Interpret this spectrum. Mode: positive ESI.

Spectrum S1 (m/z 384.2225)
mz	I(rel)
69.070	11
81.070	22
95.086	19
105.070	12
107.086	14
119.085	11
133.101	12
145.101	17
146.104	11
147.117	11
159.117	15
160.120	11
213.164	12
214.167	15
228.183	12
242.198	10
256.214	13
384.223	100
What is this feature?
Tentative composition C22H32NaO4+. What was isolated is the M+1 isotope of that ion. Retention 6.0 min.

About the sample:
Source given for the study: environmental samples
Acquired on: Q Exactive
Study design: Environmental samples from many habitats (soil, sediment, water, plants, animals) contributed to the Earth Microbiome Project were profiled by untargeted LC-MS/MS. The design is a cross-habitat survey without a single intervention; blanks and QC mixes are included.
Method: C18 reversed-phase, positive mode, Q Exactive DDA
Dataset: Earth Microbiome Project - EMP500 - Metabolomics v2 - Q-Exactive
